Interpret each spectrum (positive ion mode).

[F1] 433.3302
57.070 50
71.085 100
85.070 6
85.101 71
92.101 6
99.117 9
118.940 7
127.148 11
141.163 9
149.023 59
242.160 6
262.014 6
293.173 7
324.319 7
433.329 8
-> Ion C27H45O4+, likely [M+H]+ of C27H44O4; structure open. Class: Benzene and substituted derivatives. Elutes at 9.1 min.
Peak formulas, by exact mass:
- m/z 57.070 C4H9+
- m/z 71.085 C5H11+
- m/z 85.101 C6H13+
- m/z 99.117 C7H15+
- m/z 127.148 C9H19+
- m/z 141.163 C10H21+
- m/z 149.023 C8H5O3+
- m/z 293.173 C17H25O4+ (loss of C10H20)
- m/z 433.329 precursor
Ranked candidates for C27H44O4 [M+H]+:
- CC(C)CCCCCCCOC(=O)c1ccccc1C(=O)OCCCCCCC(C)C (14%)
- 2-O-decyl 1-O-nonyl benzene-1,2-dicarboxylate, CCCCCCCCCCOC(=O)c1ccccc1C(=O)OCCCCCCCCC (9%)
- other (77%)

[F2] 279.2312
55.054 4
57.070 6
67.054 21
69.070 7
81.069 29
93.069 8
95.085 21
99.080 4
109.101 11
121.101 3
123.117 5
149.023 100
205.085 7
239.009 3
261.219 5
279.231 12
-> Composition C18H31O2+; not identified further. Much of the strong signal is not assigned to this ion. Elutes at 9.1 min.

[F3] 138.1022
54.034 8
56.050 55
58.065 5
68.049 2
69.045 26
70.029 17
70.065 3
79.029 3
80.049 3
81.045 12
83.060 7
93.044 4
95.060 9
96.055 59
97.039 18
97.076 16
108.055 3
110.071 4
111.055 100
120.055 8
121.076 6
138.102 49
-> Ion C7H12N3+, likely [M+H]+ of C7H11N3; structure open. Elutes at 9.2 min.
Peak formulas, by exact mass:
- m/z 54.034 C3H4N+ (loss of C4H8N2)
- m/z 56.050 C3H6N+ (loss of C4H6N2)
- m/z 58.065 C3H8N+ (loss of C4H4N2)
- m/z 69.045 C3H5N2+ (loss of C4H7N)
- m/z 81.045 C4H5N2+ (loss of C3H7N)
- m/z 83.060 C4H7N2+ (loss of C3H5N)
- m/z 93.044 C5H5N2+ (loss of C2H7N)
- m/z 95.060 C5H7N2+ (loss of C2H5N)
- m/z 96.055 C4H6N3+ (loss of C3H6)
- m/z 97.076 C5H9N2+ (loss of C2H3N)
- m/z 110.071 C5H8N3+ (loss of C2H4)
- m/z 121.076 C7H9N2+ (loss of NH3)
- m/z 138.102 precursor
Ranked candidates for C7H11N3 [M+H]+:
- Isaxonine, CC(C)Nc1ncccn1 (7%)
- N'-(ethenyliminomethyl)-N-ethylideneethanimidamide, C=CN=CN=C(C)N=CC (4%)
- other (89%)

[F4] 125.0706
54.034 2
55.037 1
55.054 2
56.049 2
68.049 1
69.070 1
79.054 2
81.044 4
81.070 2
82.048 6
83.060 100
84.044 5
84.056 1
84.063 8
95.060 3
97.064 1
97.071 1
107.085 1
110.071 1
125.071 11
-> Ion C6H9N2O+, likely [M+H]+ of C6H8N2O; structure open. Elutes at 9.2 min.
Peak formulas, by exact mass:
- m/z 83.060 C4H7N2+ (loss of C2H2O)
- m/z 84.044 C4H6NO+ (loss of C2H3N)
- m/z 125.071 precursor

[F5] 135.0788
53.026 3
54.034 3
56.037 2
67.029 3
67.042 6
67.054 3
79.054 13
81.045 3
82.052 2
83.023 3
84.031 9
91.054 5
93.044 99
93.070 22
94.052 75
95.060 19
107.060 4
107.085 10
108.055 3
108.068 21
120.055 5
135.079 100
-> Mass differences fit HCN to 108.068. Low-mass fragments fit 120.055 C6H6N3+, 107.085 C8H11+, 95.060 C5H7N2+, 93.070 C7H9+, 93.044 C5H5N2+, 79.054 C6H7+. Elutes at 9.2 min.

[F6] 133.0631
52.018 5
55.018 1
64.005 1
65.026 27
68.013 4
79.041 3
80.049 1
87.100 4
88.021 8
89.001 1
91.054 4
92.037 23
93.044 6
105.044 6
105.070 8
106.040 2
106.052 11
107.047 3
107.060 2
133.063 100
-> Mass differences fit HCN to 106.052. Low-mass fragments fit 106.040 C5H4N3+, 105.070 C8H9+, 105.044 C6H5N2+, 93.044 C5H5N2+, 91.054 C7H7+. Possible markers: 91.054 (benzyl or tropylium). Elutes at 9.2 min.

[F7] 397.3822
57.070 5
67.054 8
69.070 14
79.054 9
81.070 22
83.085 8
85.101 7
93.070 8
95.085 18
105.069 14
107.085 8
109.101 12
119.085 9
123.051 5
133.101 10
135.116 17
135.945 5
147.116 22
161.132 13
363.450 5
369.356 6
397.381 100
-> Tentative composition C29H49+. Elutes at 9.2 min.
Peak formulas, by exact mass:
- m/z 57.070 C4H9+
- m/z 67.054 C5H7+
- m/z 69.070 C5H9+
- m/z 79.054 C6H7+
- m/z 81.070 C6H9+
- m/z 83.085 C6H11+
- m/z 85.101 C6H13+
- m/z 93.070 C7H9+
- m/z 95.085 C7H11+
- m/z 105.069 C8H9+
- m/z 107.085 C8H11+
- m/z 109.101 C8H13+
- m/z 119.085 C9H11+
- m/z 133.101 C10H13+
- m/z 135.116 C10H15+
- m/z 147.116 C11H15+
- m/z 161.132 C12H17+
- m/z 397.381 precursor

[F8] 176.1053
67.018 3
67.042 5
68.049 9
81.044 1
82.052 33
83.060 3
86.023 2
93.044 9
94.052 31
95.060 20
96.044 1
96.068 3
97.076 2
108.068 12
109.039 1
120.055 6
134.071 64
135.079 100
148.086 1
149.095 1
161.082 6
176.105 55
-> Low-mass fragments fit 161.082 C8H9N4+, 134.071 C7H8N3+, 120.055 C6H6N3+, 68.049 C4H6N+. Elutes at 9.2 min.

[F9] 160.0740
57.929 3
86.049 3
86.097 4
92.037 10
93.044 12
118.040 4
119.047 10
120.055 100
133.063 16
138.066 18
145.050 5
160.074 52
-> Mass differences fit HCN to 133.063. Low-mass fragments fit 145.050 C7H5N4+, 120.055 C6H6N3+, 93.044 C5H5N2+. Elutes at 9.2 min.

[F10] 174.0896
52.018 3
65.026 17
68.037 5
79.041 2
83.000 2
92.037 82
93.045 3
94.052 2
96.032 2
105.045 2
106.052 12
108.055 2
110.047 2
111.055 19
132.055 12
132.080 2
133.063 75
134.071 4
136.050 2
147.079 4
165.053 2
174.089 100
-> Low-mass fragments fit 134.071 C7H8N3+, 132.055 C7H6N3+. Elutes at 9.2 min.

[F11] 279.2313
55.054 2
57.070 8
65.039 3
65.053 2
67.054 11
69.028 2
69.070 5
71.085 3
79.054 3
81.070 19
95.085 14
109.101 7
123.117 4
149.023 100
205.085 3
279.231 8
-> Composition C18H31O2+; not identified further. Much of the strong signal is not assigned to this ion. Elutes at 9.3 min.

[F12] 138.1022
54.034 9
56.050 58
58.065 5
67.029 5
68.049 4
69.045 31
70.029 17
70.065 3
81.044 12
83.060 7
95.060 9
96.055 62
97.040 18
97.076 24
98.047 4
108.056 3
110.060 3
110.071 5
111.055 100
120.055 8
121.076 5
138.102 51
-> Ion C7H12N3+, likely [M+H]+ of C7H11N3; structure open. Elutes at 9.3 min.
Peak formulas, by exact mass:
- m/z 54.034 C3H4N+ (loss of C4H8N2)
- m/z 56.050 C3H6N+ (loss of C4H6N2)
- m/z 58.065 C3H8N+ (loss of C4H4N2)
- m/z 67.029 C3H3N2+ (loss of C4H9N)
- m/z 68.049 C4H6N+ (loss of C3H6N2)
- m/z 69.045 C3H5N2+ (loss of C4H7N)
- m/z 81.044 C4H5N2+ (loss of C3H7N)
- m/z 83.060 C4H7N2+ (loss of C3H5N)
- m/z 95.060 C5H7N2+ (loss of C2H5N)
- m/z 96.055 C4H6N3+ (loss of C3H6)
- m/z 97.076 C5H9N2+ (loss of C2H3N)
- m/z 110.071 C5H8N3+ (loss of C2H4)
- m/z 121.076 C7H9N2+ (loss of NH3)
- m/z 138.102 precursor
Ranked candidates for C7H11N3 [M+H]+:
- Isaxonine, CC(C)Nc1ncccn1 (7%)
- N'-(ethenyliminomethyl)-N-ethylideneethanimidamide, C=CN=CN=C(C)N=CC (4%)
- other (89%)

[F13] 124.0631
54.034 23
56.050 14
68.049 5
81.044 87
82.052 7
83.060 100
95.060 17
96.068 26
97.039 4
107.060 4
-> Mass differences fit CO to 96.068. Low-mass fragments fit 95.060 C5H7N2+, 83.060 C4H7N2+, 81.044 C4H5N2+, 56.050 C3H6N+, 54.034 C3H4N+. Elutes at 9.3 min.

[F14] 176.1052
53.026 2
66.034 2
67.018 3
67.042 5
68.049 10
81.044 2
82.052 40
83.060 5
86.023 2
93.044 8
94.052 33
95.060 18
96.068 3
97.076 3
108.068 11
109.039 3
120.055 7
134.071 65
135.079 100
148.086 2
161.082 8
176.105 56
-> Low-mass fragments fit 161.082 C8H9N4+, 134.071 C7H8N3+, 120.055 C6H6N3+, 68.049 C4H6N+. Elutes at 9.3 min.

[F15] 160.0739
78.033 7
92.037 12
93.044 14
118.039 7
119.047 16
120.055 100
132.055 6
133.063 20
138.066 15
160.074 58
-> Mass differences fit HCN to 133.063. Low-mass fragments fit 132.055 C7H6N3+, 120.055 C6H6N3+, 118.039 C6H4N3+, 93.044 C5H5N2+, 78.033 C5H4N+. Elutes at 9.3 min.

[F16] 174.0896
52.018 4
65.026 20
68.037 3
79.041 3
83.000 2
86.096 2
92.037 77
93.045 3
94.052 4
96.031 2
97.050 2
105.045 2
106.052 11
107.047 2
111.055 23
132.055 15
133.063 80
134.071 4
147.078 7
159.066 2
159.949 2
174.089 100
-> Low-mass fragments fit 134.071 C7H8N3+, 132.055 C7H6N3+. Elutes at 9.4 min.

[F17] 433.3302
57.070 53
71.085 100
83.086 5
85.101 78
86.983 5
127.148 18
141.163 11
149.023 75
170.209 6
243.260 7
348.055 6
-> Ion C27H45O4+, likely [M+H]+ of C27H44O4; structure open. Class: Benzene and substituted derivatives. Elutes at 9.4 min.
Peak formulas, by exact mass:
- m/z 57.070 C4H9+
- m/z 71.085 C5H11+
- m/z 83.086 C6H11+
- m/z 85.101 C6H13+
- m/z 127.148 C9H19+
- m/z 141.163 C10H21+
- m/z 149.023 C8H5O3+
Ranked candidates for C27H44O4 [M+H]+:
- CC(C)CCCCCCCOC(=O)c1ccccc1C(=O)OCCCCCCC(C)C (14%)
- 2-O-decyl 1-O-nonyl benzene-1,2-dicarboxylate, CCCCCCCCCCOC(=O)c1ccccc1C(=O)OCCCCCCCCC (9%)
- other (77%)

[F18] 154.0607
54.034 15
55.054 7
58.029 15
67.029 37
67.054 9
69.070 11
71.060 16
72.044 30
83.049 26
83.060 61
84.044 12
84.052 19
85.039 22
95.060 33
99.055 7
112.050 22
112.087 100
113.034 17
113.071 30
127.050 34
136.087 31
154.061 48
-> Tentative composition C6H8N3O2+. Elutes at 9.4 min.
Peak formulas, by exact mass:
- m/z 54.034 C3H4N+ (loss of C3H4N2O2)
- m/z 55.054 C4H7+ (loss of C2HN3O2)
- m/z 58.029 C2H4NO+ (loss of C4H4N2O)
- m/z 67.029 C3H3N2+ (loss of C3H5NO2)
- m/z 67.054 C5H7+ (loss of CHN3O2)
- m/z 71.060 C3H7N2+ (loss of C3HNO2)
- m/z 72.044 C3H6NO+ (loss of C3H2N2O)
- m/z 83.049 C5H7O+ (loss of CHN3O)
- m/z 83.060 C4H7N2+ (loss of C2HNO2)
- m/z 84.044 C4H6NO+ (loss of C2H2N2O)
- m/z 85.039 C3H5N2O+ (loss of C3H3NO)
- m/z 95.060 C5H7N2+ (loss of CHNO2)
- m/z 99.055 C4H7N2O+ (loss of C2HNO)
- m/z 112.050 C4H6N3O+ (loss of C2H2O)
- m/z 113.034 C4H5N2O2+ (loss of C2H3N)
- m/z 127.050 C5H7N2O2+ (loss of HCN)
- m/z 154.061 precursor

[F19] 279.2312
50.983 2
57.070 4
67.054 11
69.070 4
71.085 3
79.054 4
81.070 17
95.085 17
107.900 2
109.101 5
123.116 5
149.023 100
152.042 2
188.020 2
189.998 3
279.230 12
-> Composition C18H31O2+; not identified further. Much of the strong signal is not assigned to this ion. Elutes at 9.4 min.

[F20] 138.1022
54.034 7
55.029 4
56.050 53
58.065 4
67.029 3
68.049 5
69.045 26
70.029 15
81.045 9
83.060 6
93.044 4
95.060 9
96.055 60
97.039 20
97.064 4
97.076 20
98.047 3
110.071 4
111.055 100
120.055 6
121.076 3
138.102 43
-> Ion C7H12N3+, likely [M+H]+ of C7H11N3; structure open. Elutes at 9.4 min.
Peak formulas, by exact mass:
- m/z 54.034 C3H4N+ (loss of C4H8N2)
- m/z 56.050 C3H6N+ (loss of C4H6N2)
- m/z 58.065 C3H8N+ (loss of C4H4N2)
- m/z 68.049 C4H6N+ (loss of C3H6N2)
- m/z 69.045 C3H5N2+ (loss of C4H7N)
- m/z 81.045 C4H5N2+ (loss of C3H7N)
- m/z 83.060 C4H7N2+ (loss of C3H5N)
- m/z 93.044 C5H5N2+ (loss of C2H7N)
- m/z 95.060 C5H7N2+ (loss of C2H5N)
- m/z 96.055 C4H6N3+ (loss of C3H6)
- m/z 97.076 C5H9N2+ (loss of C2H3N)
- m/z 138.102 precursor
Ranked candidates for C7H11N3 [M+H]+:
- Isaxonine, CC(C)Nc1ncccn1 (7%)
- N'-(ethenyliminomethyl)-N-ethylideneethanimidamide, C=CN=CN=C(C)N=CC (4%)
- other (89%)

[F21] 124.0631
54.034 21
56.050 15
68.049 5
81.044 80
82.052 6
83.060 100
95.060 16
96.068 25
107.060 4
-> Mass differences fit CO to 96.068. Low-mass fragments fit 95.060 C5H7N2+, 83.060 C4H7N2+, 81.044 C4H5N2+, 56.050 C3H6N+, 54.034 C3H4N+. Elutes at 9.4 min.

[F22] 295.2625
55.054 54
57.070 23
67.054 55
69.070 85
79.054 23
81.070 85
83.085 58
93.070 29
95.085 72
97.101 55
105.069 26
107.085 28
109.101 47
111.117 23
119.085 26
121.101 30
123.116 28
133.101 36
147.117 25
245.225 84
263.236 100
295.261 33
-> A weak lead: FA 18:1;O methyl ester, C19H36O3, [M+H-H2O]+. Elutes at 9.4 min.
Peak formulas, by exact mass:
- m/z 55.054 C4H7+
- m/z 57.070 C4H9+
- m/z 67.054 C5H7+
- m/z 69.070 C5H9+
- m/z 79.054 C6H7+
- m/z 81.070 C6H9+
- m/z 83.085 C6H11+
- m/z 93.070 C7H9+
- m/z 95.085 C7H11+
- m/z 97.101 C7H13+ (loss of C12H22O2)
- m/z 105.069 C8H9+ (loss of C11H26O2)
- m/z 107.085 C8H11+ (loss of C11H24O2)
- m/z 109.101 C8H13+ (loss of C11H22O2)
- m/z 111.117 C8H15+ (loss of C11H20O2)
- m/z 119.085 C9H11+ (loss of C10H24O2)
- m/z 121.101 C9H13+ (loss of C10H22O2)
- m/z 123.116 C9H15+ (loss of C10H20O2)
- m/z 133.101 C10H13+ (loss of C9H22O2)
- m/z 147.117 C11H15+ (loss of C8H20O2)
- m/z 245.225 C18H29+ (loss of CH6O2)
- m/z 263.236 C18H31O+ (loss of CH4O)
- m/z 295.261 precursor

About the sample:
Source: Mus musculus
Mass spectrometer: Q Exactive
Study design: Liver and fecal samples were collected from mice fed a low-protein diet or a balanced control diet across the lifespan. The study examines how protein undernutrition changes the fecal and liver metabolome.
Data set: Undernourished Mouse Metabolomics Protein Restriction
